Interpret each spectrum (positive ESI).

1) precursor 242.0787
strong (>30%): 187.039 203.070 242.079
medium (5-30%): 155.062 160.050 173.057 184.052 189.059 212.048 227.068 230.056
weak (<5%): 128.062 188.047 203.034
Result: Best ion formula, uncertain: C12H13NNaO3+. A better scan would help confirm this. Observed at 3.8 min.
Peak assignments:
- 173.057 C9H10NaO2+ loss of C3H3NO
- 187.039 C11H7O3+ loss of CH6NNa
- 203.070 C12H11O3+ loss of H2NNa
- 242.079 precursor

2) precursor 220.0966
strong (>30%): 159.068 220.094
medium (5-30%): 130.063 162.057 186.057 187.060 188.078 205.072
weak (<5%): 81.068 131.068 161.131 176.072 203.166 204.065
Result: The ion is C12H14NO3+. A better scan would help confirm this. Observed at 3.9 min.
Peak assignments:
- 130.063 C9H8N+ loss of C3H6O3
- 131.068 C6H11O3+ loss of C6H3N
- 204.065 C11H10NO3+ loss of CH4
- 220.094 precursor

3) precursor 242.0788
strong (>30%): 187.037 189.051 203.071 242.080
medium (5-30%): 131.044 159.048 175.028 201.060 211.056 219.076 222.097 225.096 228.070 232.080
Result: Best ion formula, uncertain: C12H13NNaO3+. A better scan would help confirm this. Observed at 3.9 min.

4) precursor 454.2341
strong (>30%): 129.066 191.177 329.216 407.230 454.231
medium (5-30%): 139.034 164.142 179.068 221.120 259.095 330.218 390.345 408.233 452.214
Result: No confident match or formula. Observed at 3.9 min.

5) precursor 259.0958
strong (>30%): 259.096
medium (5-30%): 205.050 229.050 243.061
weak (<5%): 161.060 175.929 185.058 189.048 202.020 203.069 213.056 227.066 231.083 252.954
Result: The ion is C15H15O4+. Observed at 3.9 min.

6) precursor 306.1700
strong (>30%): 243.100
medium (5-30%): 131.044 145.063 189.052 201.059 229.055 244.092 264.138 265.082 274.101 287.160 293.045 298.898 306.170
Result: Best ion formula, uncertain: C17H24NO4+. Observed at 3.9 min.
Peak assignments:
- 145.063 C10H9O+
- 189.052 C11H9O3+
- 243.100 C15H15O3+ loss of C2H9NO
- 306.170 precursor

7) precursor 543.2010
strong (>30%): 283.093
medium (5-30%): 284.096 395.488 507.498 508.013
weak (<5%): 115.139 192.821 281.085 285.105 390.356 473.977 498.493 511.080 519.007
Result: The ion is C30H32NaO8+. A better scan would help confirm this. Observed at 3.9 min.

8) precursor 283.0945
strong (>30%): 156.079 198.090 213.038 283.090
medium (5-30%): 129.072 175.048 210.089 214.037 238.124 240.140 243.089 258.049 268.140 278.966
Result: Best ion formula, uncertain: C15H16NaO4+. Another ion of the same compound would help confirm this. Observed at 4.0 min.

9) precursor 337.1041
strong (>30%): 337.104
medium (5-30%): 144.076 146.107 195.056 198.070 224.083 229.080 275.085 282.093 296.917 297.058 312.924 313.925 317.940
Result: Best ion formula, uncertain: C18H18NaO5+. A better scan would help confirm this. Observed at 4.0 min.

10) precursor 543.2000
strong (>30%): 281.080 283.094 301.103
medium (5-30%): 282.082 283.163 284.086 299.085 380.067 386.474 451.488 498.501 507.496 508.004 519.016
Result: The ion is C30H32NaO8+. A better scan would help confirm this. Observed at 4.0 min.
Peak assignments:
- 281.080 C17H13O4+
- 283.163 C17H24NaO2+
- 299.085 C15H16NaO5+

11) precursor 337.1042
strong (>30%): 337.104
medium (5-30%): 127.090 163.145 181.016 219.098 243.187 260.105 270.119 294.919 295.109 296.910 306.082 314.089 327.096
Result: Best ion formula, uncertain: C18H18NaO5+. A better scan would help confirm this. Observed at 4.0 min.

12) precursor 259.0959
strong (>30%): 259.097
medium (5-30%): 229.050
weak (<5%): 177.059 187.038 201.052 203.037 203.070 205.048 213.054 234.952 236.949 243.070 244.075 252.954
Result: [M+H]+ of C15H14O4; a weak lead is Xanthoxyletin, COc1c2c(cc3oc(=O)ccc13)OC(C)(C)C=C2 or something close to it. Observed at 4.0 min.
Structure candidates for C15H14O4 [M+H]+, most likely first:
- Xanthoxyletin, COc1c2c(cc3oc(=O)ccc13)OC(C)(C)C=C2 0.20
- 5-Methoxyseselin, COc1cc2c(c3oc(=O)ccc13)C=CC(C)(C)O2 0.13
- Alloxanthoxyletin, COc1cc2oc(=O)ccc2c2c1C=CC(C)(C)O2 0.08
- Luvangetin, COc1c2c(cc3ccc(=O)oc13)C=CC(C)(C)O2 0.04
- something else 0.55
Peak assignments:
- 187.038 C11H7O3+ loss of C4H8O
- 203.070 C12H11O3+ loss of C3H4O
- 205.048 C11H9O4+ loss of C4H6
- 213.054 C13H9O3+ loss of C2H6O
- 229.050 C13H9O4+ loss of C2H6
- 259.097 precursor

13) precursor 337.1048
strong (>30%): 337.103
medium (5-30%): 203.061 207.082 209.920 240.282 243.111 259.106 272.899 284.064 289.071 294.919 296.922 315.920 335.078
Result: Best ion formula, uncertain: C18H18NaO5+. A better scan would help confirm this. Observed at 4.0 min.

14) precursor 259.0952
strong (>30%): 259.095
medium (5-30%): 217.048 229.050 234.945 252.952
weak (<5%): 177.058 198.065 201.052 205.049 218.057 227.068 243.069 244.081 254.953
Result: Best ion formula, uncertain: C15H15O4+. May be an in-source fragment. Observed at 4.1 min.

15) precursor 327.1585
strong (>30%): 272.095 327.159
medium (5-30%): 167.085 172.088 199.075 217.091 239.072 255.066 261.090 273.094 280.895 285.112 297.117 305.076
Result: Best ion formula, uncertain: C20H23O4+. Observed at 4.1 min.

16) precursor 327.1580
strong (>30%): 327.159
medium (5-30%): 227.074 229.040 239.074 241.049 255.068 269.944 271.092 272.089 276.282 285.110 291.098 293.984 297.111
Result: Best ion formula, uncertain: C20H23O4+. Observed at 4.1 min.

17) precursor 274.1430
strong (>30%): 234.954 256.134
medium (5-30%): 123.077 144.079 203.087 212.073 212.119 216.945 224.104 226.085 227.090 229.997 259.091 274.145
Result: C16H20NO3+; most likely C16H19NO3 as [M+H]+. No structure assigned. Observed at 4.1 min.
Structure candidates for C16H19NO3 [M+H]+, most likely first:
- Norpluviine, COc1cc2c(cc1O)CN1CCC3=CCC(O)C2C31 0.10
- something else 0.90
Peak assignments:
- 144.079 C10H10N+
- 224.104 C15H14NO+ loss of CH6O2
- 226.085 C14H12NO2+ loss of C2H8O
- 256.134 C16H18NO2+ loss of H2O
- 274.145 precursor

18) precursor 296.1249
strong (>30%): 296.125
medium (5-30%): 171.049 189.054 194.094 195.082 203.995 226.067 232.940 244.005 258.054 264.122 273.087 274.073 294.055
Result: The ion is C16H19NNaO3+. Another ion of the same compound would help confirm this. Observed at 4.1 min.

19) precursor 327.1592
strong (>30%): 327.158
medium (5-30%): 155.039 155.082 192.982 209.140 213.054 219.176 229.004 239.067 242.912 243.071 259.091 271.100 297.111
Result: The ion is C20H23O4+. A better scan would help confirm this. Observed at 4.2 min.

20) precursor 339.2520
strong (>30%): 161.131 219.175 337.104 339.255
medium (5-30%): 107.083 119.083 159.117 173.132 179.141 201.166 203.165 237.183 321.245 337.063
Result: Best ion formula, uncertain: C20H35O4+. Observed at 4.2 min.
Peak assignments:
- 159.117 C12H15+
- 161.131 C12H17+
- 173.132 C13H17+
- 179.141 C12H19O+
- 219.175 C15H23O+
- 237.183 C15H25O2+
- 339.255 precursor

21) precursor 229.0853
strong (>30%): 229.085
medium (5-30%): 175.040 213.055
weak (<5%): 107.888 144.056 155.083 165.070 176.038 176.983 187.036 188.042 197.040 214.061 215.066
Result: Best ion formula, uncertain: C14H13O3+. Observed at 4.2 min.

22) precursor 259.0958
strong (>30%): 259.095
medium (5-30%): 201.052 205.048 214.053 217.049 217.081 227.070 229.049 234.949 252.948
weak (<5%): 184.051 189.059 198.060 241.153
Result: The ion is C15H15O4+. Observed at 4.2 min.

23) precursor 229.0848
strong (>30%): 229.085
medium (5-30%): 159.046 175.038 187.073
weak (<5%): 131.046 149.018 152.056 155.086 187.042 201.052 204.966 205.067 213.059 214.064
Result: Best ion formula, uncertain: C14H13O3+. Observed at 4.2 min.

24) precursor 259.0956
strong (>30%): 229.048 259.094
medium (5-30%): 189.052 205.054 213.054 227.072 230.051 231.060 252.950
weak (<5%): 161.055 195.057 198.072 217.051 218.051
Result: Best ion formula, uncertain: C15H15O4+. Observed at 4.2 min.

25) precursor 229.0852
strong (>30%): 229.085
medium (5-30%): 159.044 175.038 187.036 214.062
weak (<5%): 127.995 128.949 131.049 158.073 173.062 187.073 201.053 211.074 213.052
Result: C14H13O3+; most likely C14H12O3 as [M+H]+. No structure assigned. Observed at 4.2 min.
Structure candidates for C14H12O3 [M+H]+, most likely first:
- Seselin, CC1(C)C=Cc2c(ccc3ccc(=O)oc23)O1 0.09
- 2,2-dimethylpyrano[2,3-b]chromen-5-one, CC1(C)C=Cc2c(oc3ccccc3c2=O)O1 0.03
- something else 0.88
Peak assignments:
- 131.049 C9H7O+ loss of C5H6O2
- 159.044 C10H7O2+ loss of C4H6O
- 175.038 C10H7O3+ loss of C4H6
- 187.036 C11H7O3+ loss of C3H6
- 187.073 C12H11O2+ loss of C2H2O
- 201.053 C12H9O3+ loss of C2H4
- 211.074 C14H11O2+ loss of H2O
- 213.052 C13H9O3+ loss of CH4
- 229.085 precursor

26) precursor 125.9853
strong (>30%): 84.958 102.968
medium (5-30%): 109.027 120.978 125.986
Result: Reads as calcium adduct ion (CaC3H4NO2+). Observed at 4.2 min.

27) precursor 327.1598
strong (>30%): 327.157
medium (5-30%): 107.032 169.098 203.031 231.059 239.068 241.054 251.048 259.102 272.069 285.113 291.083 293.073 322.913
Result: Best ion formula, uncertain: C20H23O4+. Observed at 4.3 min.

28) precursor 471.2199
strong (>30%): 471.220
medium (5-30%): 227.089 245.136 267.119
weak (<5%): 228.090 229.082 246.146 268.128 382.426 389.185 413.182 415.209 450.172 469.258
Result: C21H36NaO10+; most likely C21H36O10 as [M+Na]+. No structure assigned. A better scan would help confirm this. Observed at 4.3 min.
Peak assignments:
- 267.119 C12H20NaO5+
- 471.220 precursor

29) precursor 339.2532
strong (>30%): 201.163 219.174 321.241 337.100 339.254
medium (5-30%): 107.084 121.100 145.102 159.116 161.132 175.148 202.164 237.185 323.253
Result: C20H35O4+; most likely C20H34O4 as [M+H]+. No structure assigned. Observed at 4.3 min.
Peak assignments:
- 107.084 C8H11+
- 121.100 C9H13+
- 145.102 C11H13+
- 159.116 C12H15+
- 161.132 C12H17+
- 175.148 C13H19+
- 219.174 C15H23O+
- 237.185 C15H25O2+
- 321.241 C20H33O3+ loss of H2O
- 339.254 precursor

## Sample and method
Source: Citrus sinensis
Acquired on: maXis 4G
Study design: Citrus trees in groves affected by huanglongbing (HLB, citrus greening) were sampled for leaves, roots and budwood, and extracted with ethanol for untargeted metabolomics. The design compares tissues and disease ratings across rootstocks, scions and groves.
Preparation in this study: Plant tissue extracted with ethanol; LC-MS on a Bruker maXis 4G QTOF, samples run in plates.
Hlb disease rating: 3.5
Material: Roots
Strain: Hamlin
Genotype: rootstock: Swingle
Health: Sick
Project: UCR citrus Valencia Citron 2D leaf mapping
